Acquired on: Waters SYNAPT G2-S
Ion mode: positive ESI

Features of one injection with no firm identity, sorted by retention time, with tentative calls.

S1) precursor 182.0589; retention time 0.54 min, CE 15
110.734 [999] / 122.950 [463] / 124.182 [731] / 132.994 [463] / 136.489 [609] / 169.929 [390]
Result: Ion formula probably C7H13KNO2+. Another ion of the same compound would help confirm this. Much of the strong signal is not assigned to this ion. The spectrum may be mixed.

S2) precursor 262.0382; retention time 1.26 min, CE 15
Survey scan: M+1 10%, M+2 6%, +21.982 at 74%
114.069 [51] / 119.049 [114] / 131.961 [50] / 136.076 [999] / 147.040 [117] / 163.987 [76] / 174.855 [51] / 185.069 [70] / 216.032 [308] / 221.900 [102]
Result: Ion formula probably C9H12NO6S+. Likely class: Carboxylic acids and derivatives.
Chance of each structure for C9H11NO6S [M+H]+: tyrosine O-sulfate, NC(Cc1ccc(OS(=O)(=O)O)cc1)C(=O)O (0.32); N-sulfotyrosine, O=C(O)C(Cc1ccc(O)cc1)NS(=O)(=O)O (0.13); 2-amino-3-(2-sulfooxyphenyl)propanoic acid, NC(Cc1ccccc1OS(=O)(=O)O)C(=O)O (0.06); other (0.49)
Peak formulas, by exact mass: 119.049: C8H7O+; 136.076: C8H10NO+; 216.032: C8H10NO4S+ loss of CH2O2

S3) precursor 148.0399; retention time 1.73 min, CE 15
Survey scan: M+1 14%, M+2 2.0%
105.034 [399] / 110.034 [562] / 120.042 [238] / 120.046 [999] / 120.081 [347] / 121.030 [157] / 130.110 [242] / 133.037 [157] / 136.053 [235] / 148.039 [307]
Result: Ion formula probably C8H6NO2+. A better scan would help confirm this.

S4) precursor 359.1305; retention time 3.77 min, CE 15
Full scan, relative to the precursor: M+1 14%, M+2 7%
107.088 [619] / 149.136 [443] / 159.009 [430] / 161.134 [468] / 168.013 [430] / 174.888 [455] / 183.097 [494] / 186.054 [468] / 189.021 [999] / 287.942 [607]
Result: Losses from the precursor: C6H8O6 to 183.097. Low-mass fragments fit 161.134 C12H17+.

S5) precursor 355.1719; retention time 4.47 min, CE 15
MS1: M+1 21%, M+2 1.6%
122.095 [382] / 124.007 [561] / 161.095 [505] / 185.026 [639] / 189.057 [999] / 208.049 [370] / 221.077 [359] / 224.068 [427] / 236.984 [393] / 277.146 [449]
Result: Not annotated.

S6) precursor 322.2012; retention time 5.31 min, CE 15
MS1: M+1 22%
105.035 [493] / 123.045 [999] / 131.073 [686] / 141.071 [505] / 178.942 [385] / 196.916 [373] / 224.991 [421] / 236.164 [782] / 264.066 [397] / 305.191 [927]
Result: No annotation.
